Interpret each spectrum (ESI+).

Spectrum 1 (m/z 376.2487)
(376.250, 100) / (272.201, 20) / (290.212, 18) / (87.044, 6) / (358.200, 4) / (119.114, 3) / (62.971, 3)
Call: Ion formula probably C22H34NO4+. (p = 0.70). Retention 4.1 min.
Assigned peaks: m/z 87.044 C4H7O2+ | m/z 272.201 C18H26NO+ | m/z 290.212 C18H28NO2+ | m/z 376.250 precursor

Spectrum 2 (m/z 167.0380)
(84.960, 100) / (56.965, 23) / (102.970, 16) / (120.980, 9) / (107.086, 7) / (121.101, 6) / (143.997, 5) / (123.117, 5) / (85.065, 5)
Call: Probably not a sample metabolite as such: calcium adduct ion, CaC7H11O2+. (p = 0.51). Retention 4.1 min.

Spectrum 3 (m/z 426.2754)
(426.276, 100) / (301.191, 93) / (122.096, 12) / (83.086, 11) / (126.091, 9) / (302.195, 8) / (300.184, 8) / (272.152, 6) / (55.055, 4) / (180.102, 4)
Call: Ion formula probably C25H36N3O3+. (p = 0.69). Retention 4.1 min.
Assigned peaks: m/z 55.055 C4H7+ | m/z 83.086 C6H11+ | m/z 122.096 C8H12N+ | m/z 126.091 C7H12NO+ | m/z 180.102 C10H14NO2+ | m/z 301.191 C18H25N2O2+ | m/z 426.276 precursor

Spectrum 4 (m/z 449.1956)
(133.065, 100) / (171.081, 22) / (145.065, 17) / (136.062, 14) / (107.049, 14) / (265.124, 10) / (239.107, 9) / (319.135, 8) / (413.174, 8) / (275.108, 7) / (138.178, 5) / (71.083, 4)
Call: Likely formula C27H28O6 ([M+H]+, ion C27H29O6+). (p = 0.89). Retention 4.1 min.
Assigned peaks: m/z 107.049 C7H7O+ | m/z 133.065 C9H9O+ | m/z 145.065 C10H9O+ | m/z 171.081 C12H11O+ | m/z 239.107 C16H15O2+ | m/z 413.174 C27H25O4+

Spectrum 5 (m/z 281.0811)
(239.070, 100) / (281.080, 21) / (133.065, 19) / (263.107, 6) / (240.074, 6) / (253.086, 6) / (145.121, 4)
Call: Ion formula probably C17H13O4+. (p = 0.74). Retention 4.2 min.
Assigned peaks: m/z 133.065 C9H9O+ | m/z 239.070 C15H11O3+ | m/z 253.086 C16H13O3+ | m/z 281.080 precursor

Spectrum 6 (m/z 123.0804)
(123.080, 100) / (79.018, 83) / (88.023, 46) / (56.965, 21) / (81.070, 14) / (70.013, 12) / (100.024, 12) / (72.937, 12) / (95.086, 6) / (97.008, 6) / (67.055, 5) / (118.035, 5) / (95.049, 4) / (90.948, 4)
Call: Likely formula C8H10O ([M+H]+, ion C8H11O+). Retention 4.2 min.

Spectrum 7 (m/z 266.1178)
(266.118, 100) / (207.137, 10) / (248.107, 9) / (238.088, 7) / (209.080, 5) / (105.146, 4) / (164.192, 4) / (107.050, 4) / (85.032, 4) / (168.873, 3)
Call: Ion formula probably C17H16NO2+. This scan alone may not settle the call. Retention 4.2 min.

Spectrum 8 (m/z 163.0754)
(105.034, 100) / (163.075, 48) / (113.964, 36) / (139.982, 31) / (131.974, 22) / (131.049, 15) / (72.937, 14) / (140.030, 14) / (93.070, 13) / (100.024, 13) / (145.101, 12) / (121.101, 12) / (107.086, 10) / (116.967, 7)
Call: The ion is C10H11O2+. This scan alone may not settle the call. Retention 4.2 min.

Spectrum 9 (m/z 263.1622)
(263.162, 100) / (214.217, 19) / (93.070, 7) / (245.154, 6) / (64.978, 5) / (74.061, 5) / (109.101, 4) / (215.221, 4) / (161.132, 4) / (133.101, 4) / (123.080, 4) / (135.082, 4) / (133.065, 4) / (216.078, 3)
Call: Fragments with one fitting formula: 161.132 C12H17+, 123.080 C8H11O+, 109.101 C8H13+, 93.070 C7H9+, 74.061 C3H8NO+. Retention 4.4 min.

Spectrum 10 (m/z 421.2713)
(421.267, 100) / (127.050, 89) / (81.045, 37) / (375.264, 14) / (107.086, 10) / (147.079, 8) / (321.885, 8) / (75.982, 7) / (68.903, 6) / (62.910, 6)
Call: Fragments with one fitting formula: 127.050 C5H7N2O2+, 107.086 C8H11+, 81.045 C4H5N2+. Retention 4.4 min.

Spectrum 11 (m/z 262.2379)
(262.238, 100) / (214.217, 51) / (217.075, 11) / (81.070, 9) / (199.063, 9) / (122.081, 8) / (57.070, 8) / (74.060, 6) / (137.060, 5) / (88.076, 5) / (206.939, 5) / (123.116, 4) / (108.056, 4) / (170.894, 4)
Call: Ion formula probably C14H32NO3+. (p = 0.70). Retention 4.4 min.
Structure candidates for C14H32NO3 [M]+, most likely first: CCCCCCCCCC[N+](CO)(CO)CCO (in silico) 0.11 | CCCCCCCCCC[N+](O)(CCO)CCO (in silico) 0.06 | something else 0.83
Assigned peaks: m/z 57.070 C4H9+ | m/z 74.060 C3H8NO+ | m/z 81.070 C6H9+ | m/z 88.076 C4H10NO+ | m/z 122.081 C4H12NO3+ | m/z 123.116 C9H15+ | m/z 214.217 C13H28NO+ | m/z 262.238 precursor

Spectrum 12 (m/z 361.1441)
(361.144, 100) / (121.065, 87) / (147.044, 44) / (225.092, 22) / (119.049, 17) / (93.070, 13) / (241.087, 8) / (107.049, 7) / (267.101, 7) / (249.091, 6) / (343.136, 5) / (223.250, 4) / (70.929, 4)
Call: Fragments with one fitting formula: 121.065 C8H9O+, 107.049 C7H7O+, 93.070 C7H9+. Retention 4.4 min.

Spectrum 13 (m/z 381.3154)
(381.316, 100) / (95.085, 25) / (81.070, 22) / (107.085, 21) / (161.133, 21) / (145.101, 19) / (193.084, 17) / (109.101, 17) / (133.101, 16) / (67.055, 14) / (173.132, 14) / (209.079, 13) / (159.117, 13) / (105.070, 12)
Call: Ion formula probably C27H41O+. (p = 0.75). Retention 4.4 min.
Structure candidates, most likely first: C=C1C(=CC=C2CCCC3(C)C2CCC3C(C)CC=CC=O)CC(C)CC1C as [M+H]+ 0.10 | Secalciferol, C=C1CCC(O)CC1=CC=C1CCCC2(C)C1CCC2C(C)CCC(O)C(C)(C)O as [M+H-2H2O]+ 0.09 | C=C(C)C=CC=C(C)C1=CCC2C3CCC4CC(O)CCC4(C)C3CCC12C as [M+H]+ 0.04 | 23,25-dihydroxycalciol, C=C1CCC(O)CC1=CC=C1CCCC2(C)C1CCC2C(C)CC(O)CC(C)(C)O as [M+H-2H2O]+ 0.03 | something else 0.74
Assigned peaks: m/z 67.055 C5H7+ | m/z 81.070 C6H9+ | m/z 95.085 C7H11+ | m/z 105.070 C8H9+ | m/z 107.085 C8H11+ | m/z 109.101 C8H13+ | m/z 133.101 C10H13+ | m/z 145.101 C11H13+ | m/z 159.117 C12H15+ | m/z 161.133 C12H17+ | m/z 173.132 C13H17+ | m/z 381.316 precursor

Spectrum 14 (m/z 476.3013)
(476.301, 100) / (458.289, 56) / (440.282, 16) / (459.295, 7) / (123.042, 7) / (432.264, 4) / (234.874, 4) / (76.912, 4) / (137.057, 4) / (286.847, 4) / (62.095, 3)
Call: The ion is C27H42NO6+. This scan alone may not settle the call. (p = 0.93). Retention 4.5 min.
Structure candidates for C27H43NO7 [M+H-H2O]+, most likely first: Zygadenine, CC1CCC2N(C1)CC1C(C(O)C(O)C3(O)C1CC14OC5(O)C(O)CCC1(C)C5CCC34)C2(C)O 0.11 | something else 0.89
Assigned peaks: m/z 458.289 C27H40NO5+ | m/z 476.301 precursor

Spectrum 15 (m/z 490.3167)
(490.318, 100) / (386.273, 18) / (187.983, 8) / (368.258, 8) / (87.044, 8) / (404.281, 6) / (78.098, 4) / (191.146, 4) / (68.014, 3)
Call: Ion formula probably C28H44NO6+. This scan alone may not settle the call. Retention 4.5 min.

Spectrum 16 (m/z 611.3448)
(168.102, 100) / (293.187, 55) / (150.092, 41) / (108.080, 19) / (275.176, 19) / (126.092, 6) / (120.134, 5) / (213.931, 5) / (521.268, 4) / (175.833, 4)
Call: Likely formula C33H46N4O7 ([M+H]+, ion C33H47N4O7+). Class: Tetrapyrroles and derivatives. This scan alone may not settle the call. (p = 0.79). Retention 4.5 min.
Assigned peaks: m/z 108.080 C7H10N+ | m/z 126.092 C7H12NO+ | m/z 150.092 C9H12NO+ | m/z 168.102 C9H14NO2+ | m/z 275.176 C16H23N2O2+ | m/z 293.187 C16H25N2O3+

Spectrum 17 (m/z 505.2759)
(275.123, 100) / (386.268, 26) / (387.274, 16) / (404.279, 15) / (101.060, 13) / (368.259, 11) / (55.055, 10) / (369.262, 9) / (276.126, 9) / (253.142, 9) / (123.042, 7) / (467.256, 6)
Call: Fragments with one fitting formula: 101.060 C5H9O2+, 55.055 C4H7+. Retention 4.5 min.

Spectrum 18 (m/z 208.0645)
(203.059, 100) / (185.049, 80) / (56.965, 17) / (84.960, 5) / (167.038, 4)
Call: Probably not a sample metabolite as such: calcium adduct ion, CaC9H14NO2+. (p = 0.76). Retention 4.5 min.

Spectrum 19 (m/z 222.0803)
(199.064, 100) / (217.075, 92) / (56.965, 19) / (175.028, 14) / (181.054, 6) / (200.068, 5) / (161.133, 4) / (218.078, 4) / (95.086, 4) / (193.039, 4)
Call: Probably not a sample metabolite as such: calcium adduct ion, CaC10H16NO2+. (p = 0.53). Retention 4.5 min.

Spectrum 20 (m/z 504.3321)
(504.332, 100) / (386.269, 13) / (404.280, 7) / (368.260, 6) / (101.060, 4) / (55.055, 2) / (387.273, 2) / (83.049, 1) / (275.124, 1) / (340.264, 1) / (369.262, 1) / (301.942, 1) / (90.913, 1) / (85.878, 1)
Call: Likely formula C29H45NO6 ([M+H]+, ion C29H46NO6+). (p = 0.76). Retention 4.5 min.
Assigned peaks: m/z 55.055 C4H7+ | m/z 83.049 C5H7O+ | m/z 101.060 C5H9O2+ | m/z 340.264 C23H34NO+ | m/z 368.260 C24H34NO2+ | m/z 386.269 C24H36NO3+ | m/z 404.280 C24H38NO4+ | m/z 504.332 precursor

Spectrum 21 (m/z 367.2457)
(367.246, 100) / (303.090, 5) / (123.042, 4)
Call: The ion is C19H36NaO5+. This scan alone may not settle the call. Retention 4.5 min.

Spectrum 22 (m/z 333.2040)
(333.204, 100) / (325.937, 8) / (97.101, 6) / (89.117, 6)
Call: The ion is C18H30NaO4+. Another ion of the same compound would help confirm this. Retention 4.6 min.

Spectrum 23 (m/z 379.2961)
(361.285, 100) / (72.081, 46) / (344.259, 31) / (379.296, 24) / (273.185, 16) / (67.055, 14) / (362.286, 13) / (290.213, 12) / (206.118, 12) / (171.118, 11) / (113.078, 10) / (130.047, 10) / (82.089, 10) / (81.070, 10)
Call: Likely formula C22H38N2O3 ([M+H]+, ion C22H39N2O3+). (p = 0.86). Retention 4.6 min.
Assigned peaks: m/z 67.055 C5H7+ | m/z 72.081 C4H10N+ | m/z 81.070 C6H9+ | m/z 206.118 C12H16NO2+ | m/z 344.259 C22H34NO2+ | m/z 361.285 C22H37N2O2+ | m/z 379.296 precursor

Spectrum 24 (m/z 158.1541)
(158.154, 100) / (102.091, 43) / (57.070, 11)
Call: Likely formula C9H19NO ([M+H]+, ion C9H20NO+). This scan alone may not settle the call. (p = 0.83). Retention 4.6 min.
Structure candidates for C9H19NO [M+H]+, most likely first: 3-methyl-N-(2-methylpropyl)butanamide, CC(C)CNC(=O)CC(C)C 0.05 | N-(2-methylpropyl)pentanamide, CCCCC(=O)NCC(C)C 0.05 | N,N-dibutylformamide, CCCCN(C=O)CCCC 0.04 | something else 0.86
Assigned peaks: m/z 57.070 C4H9+ | m/z 102.091 C5H12NO+ | m/z 158.154 precursor

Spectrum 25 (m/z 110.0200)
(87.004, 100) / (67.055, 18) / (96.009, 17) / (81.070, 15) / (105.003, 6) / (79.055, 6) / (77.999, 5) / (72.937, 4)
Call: No annotation. Retention 4.6 min.

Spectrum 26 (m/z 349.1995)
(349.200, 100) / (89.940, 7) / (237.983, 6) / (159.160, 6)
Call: Ion formula probably C18H30NaO5+. This scan alone may not settle the call. Retention 4.7 min.

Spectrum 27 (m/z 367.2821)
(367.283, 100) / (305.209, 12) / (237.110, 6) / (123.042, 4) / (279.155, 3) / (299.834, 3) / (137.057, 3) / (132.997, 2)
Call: Ion formula probably C20H40NaO4+. This scan alone may not settle the call. (p = 0.83). Retention 4.7 min.
Assigned peaks: m/z 123.042 C5H8NaO2+ | m/z 137.057 C6H10NaO2+ | m/z 367.283 precursor

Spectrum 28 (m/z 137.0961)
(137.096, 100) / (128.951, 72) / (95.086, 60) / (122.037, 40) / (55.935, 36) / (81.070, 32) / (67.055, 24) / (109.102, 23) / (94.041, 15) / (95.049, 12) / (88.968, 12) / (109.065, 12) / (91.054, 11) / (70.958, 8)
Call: The ion is C9H13O+. (p = 1.00). Retention 4.7 min.
Assigned peaks: m/z 67.055 C5H7+ | m/z 81.070 C6H9+ | m/z 91.054 C7H7+ | m/z 94.041 C6H6O+• | m/z 95.049 C6H7O+ | m/z 95.086 C7H11+ | m/z 109.065 C7H9O+ | m/z 109.102 C8H13+ | m/z 137.096 precursor

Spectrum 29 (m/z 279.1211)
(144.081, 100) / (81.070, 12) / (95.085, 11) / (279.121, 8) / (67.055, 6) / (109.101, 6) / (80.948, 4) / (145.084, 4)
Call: Fragments with one fitting formula: 144.081 C10H10N+, 109.101 C8H13+, 95.085 C7H11+, 81.070 C6H9+, 67.055 C5H7+. Retention 4.7 min.

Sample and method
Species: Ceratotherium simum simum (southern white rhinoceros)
MS platform: Q Exactive
This injection: method: C18 reverse phase, positive ESI, Q Exactive; latitude and longitude as deposited: 32.88 N, 117.23 W; sex: female; health: healthy; material: feces; extract: methanol-water (1:1); setting: zoo
Study: SD Zoo - Rhino fecal samples 2019
Repository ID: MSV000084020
